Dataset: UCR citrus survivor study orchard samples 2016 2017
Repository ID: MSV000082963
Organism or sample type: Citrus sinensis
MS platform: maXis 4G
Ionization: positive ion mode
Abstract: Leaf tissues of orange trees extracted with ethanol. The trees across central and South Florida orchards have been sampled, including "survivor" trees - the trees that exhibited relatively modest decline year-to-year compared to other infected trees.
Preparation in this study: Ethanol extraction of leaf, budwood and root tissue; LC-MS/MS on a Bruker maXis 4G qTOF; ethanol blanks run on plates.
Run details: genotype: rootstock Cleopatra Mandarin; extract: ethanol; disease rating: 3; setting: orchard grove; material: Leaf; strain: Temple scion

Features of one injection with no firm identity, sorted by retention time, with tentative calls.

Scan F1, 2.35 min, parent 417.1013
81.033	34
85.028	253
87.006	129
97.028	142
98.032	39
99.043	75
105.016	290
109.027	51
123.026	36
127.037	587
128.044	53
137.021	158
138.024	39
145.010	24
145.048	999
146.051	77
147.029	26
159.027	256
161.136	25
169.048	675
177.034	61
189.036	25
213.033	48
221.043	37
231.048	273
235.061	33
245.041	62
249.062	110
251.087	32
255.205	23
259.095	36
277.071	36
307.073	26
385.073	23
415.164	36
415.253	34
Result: Best ion formula, uncertain: C17H21O12+. This scan alone may not settle the call. Some main peaks are unassigned, so the spectrum may be mixed.

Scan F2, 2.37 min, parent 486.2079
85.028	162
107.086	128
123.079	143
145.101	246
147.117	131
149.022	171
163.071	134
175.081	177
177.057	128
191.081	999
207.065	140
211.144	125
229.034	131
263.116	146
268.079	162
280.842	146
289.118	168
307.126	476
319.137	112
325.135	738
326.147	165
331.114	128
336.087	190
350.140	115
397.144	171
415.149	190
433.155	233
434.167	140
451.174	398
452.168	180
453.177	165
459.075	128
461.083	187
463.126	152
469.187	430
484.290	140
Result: Low-mass fragments fit 147.117 C11H15+, 145.101 C11H13+, 107.086 C8H11+. Formula: undetermined. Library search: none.

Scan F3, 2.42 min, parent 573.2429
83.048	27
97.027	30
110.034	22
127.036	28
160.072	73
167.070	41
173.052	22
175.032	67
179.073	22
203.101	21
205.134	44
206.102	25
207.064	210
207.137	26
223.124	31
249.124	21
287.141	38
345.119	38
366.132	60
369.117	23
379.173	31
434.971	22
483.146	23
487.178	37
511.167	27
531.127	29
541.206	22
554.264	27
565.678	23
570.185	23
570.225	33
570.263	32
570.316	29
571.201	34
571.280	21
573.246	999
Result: Best ion formula, uncertain: C29H37N2O10+. This scan alone may not settle the call. (p = 0.73).
Peaks:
573.246 C29H37N2O10+ precursor
511.167 C26H27N2O9+ loss of C3H10O
369.117 C17H21O9+
366.132 C21H20NO5+
345.119 C15H21O9+
249.124 C13H17N2O3+
223.124 C15H15N2+
207.137 C13H19O2+
207.064 C11H11O4+
206.102 C8H16NO5+
205.134 C12H17N2O+
203.101 C8H15N2O4+
167.070 C9H11O3+
97.027 C5H5O2+
83.048 C5H7O+

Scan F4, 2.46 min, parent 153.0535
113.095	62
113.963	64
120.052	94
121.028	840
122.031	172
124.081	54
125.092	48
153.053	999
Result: Losses from the precursor: CH4O to 121.028. Ranked ion formulas (unconfirmed): C8H9O3+ 0.16. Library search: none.

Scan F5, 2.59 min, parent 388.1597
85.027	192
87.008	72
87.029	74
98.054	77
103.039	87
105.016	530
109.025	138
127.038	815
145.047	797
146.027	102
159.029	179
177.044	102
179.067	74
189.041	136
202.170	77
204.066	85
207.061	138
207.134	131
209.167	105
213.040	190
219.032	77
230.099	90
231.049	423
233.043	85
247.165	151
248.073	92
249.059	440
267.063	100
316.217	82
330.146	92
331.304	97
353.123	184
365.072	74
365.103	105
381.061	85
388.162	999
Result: Ion formula C17H26NO9+; adduct and structure open.

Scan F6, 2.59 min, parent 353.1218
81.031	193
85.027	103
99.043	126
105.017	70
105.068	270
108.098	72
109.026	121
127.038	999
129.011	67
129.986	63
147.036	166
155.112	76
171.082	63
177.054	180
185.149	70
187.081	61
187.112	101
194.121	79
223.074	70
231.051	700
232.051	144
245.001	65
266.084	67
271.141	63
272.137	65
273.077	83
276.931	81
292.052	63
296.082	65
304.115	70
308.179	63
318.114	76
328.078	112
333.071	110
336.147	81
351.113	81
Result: Best ion formula, uncertain: C17H21O8+. (p = 0.59).
Peaks:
273.077 C15H13O5+ loss of C2H8O3
231.051 C9H11O7+
223.074 C15H11O2+
187.112 C13H15O+
177.054 C10H9O3+
127.038 C6H7O3+
105.017 C3H5O4+
99.043 C5H7O2+
85.027 C4H5O2+

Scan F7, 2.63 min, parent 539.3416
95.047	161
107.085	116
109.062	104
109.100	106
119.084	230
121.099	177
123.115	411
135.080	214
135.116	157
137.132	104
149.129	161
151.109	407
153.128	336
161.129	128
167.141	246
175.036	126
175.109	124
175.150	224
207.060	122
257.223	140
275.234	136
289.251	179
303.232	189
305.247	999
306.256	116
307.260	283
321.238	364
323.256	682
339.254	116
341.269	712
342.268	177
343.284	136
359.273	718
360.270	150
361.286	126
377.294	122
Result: Low-mass fragments fit 153.128 C10H17O+, 137.132 C10H17+. Formula: undetermined. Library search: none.

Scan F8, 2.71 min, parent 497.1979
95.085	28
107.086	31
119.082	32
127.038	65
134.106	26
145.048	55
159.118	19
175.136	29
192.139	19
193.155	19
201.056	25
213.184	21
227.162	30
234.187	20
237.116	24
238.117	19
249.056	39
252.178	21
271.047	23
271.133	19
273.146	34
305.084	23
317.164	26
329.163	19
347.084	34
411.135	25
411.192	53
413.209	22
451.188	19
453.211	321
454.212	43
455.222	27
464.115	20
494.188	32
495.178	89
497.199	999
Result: Likely formula C22H34O11 ([M+Na]+, ion C22H34NaO11+). This scan alone may not settle the call. (p = 0.74).
Peaks:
497.199 C22H34NaO11+ precursor
453.211 C21H34NaO9+ loss of CO2
271.133 C17H19O3+
271.047 C11H11O8+
213.184 C13H25O2+
201.056 C12H9O3+
193.155 C11H22NaO+
145.048 C4H10NaO4+
107.086 C8H11+
95.085 C7H11+

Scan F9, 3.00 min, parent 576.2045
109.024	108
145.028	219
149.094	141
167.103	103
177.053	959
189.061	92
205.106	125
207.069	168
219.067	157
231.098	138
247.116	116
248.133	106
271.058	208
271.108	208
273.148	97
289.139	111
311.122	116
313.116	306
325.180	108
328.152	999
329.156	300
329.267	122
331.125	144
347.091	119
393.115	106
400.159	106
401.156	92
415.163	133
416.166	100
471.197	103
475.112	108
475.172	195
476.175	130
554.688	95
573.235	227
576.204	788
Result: Likely formula C28H33NO12 ([M+H]+, ion C28H34NO12+). This scan alone may not settle the call. (p = 0.77).
Peaks:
576.204 C28H34NO12+ precursor
476.175 C20H30NO12+
471.197 C26H31O8+
401.156 C22H25O7+
400.159 C18H26NO9+
393.115 C19H21O9+
325.180 C21H25O3+
273.148 C17H21O3+
271.058 C15H11O5+
247.116 C11H19O6+
205.106 C9H17O5+
177.053 C10H9O3+
145.028 C9H5O2+

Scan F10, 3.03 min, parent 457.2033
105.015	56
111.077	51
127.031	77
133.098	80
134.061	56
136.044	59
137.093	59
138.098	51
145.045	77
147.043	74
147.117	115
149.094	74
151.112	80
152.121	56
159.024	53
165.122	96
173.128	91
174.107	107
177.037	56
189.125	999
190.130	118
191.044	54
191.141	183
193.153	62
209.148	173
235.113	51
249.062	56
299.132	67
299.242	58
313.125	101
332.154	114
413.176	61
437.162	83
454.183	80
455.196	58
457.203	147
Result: Ion formula C22H33O10+; adduct and structure open. This scan alone may not settle the call. Some main peaks are unassigned, so the spectrum may be mixed.

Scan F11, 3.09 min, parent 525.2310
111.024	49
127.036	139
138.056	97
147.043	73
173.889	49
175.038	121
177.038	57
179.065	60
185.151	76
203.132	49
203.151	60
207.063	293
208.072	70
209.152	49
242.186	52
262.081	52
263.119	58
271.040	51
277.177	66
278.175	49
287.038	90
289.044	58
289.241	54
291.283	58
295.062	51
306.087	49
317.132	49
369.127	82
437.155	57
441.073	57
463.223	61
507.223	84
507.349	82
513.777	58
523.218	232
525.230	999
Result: Best ion formula, uncertain: C24H38NaO11+. This scan alone may not settle the call.

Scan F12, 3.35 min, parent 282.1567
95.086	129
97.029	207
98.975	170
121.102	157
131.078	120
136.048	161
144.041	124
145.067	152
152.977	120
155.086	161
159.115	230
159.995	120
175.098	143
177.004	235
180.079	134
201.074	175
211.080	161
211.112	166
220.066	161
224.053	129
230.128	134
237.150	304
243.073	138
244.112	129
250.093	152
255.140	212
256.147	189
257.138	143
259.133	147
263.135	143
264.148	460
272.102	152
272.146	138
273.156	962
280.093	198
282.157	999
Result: Low-mass fragments fit 155.086 C12H11+, 121.102 C9H13+, 95.086 C7H11+. Formula: undetermined. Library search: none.

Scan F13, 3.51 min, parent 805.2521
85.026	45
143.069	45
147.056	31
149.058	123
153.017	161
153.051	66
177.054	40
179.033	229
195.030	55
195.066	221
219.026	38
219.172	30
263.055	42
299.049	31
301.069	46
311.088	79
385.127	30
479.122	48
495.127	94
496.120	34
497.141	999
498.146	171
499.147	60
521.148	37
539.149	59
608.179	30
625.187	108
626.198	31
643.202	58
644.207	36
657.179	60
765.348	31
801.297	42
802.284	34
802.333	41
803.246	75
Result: Best ion formula, uncertain: C38H45O19+. (p = 0.51).
Peaks:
657.179 C32H33O15+
643.202 C32H35O14+
625.187 C32H33O13+
497.141 C26H25O10+
495.127 C26H23O10+
479.122 C15H27O17+
301.069 C16H13O6+
263.055 C13H11O6+
195.066 C10H11O4+
195.030 C9H7O5+
179.033 C9H7O4+
153.017 C7H5O4+
143.069 C7H11O3+

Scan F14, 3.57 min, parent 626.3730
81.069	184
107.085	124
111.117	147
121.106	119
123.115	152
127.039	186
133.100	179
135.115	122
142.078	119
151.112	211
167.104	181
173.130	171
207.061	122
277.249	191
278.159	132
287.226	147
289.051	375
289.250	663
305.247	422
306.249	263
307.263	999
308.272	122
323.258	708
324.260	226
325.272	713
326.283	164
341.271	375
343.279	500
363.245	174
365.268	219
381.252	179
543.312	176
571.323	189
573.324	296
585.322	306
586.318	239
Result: Low-mass fragments fit 111.117 C8H15+, 107.085 C8H11+. Formula: undetermined. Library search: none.

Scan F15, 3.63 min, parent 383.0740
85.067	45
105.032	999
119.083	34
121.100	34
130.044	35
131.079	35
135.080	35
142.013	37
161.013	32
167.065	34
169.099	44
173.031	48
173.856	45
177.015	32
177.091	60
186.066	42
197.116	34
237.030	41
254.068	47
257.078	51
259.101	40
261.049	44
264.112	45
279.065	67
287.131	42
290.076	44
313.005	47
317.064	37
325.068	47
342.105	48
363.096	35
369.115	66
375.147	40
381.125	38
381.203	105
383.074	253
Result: Best ion formula, uncertain: C18H16NaO8+. (p = 0.59).
Peaks:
383.074 C18H16NaO8+ precursor
279.065 C17H11O4+
177.091 C11H13O2+
105.032 C7H5O+

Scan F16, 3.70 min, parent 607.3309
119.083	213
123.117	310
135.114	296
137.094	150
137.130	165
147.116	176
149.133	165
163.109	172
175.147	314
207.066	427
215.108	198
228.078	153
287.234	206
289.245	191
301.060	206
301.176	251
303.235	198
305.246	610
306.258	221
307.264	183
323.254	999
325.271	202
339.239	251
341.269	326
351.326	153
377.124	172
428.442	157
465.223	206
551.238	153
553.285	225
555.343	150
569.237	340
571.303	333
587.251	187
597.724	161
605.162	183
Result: Low-mass fragments fit 149.133 C11H17+, 147.116 C11H15+, 123.117 C9H15+. Formula: undetermined. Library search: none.
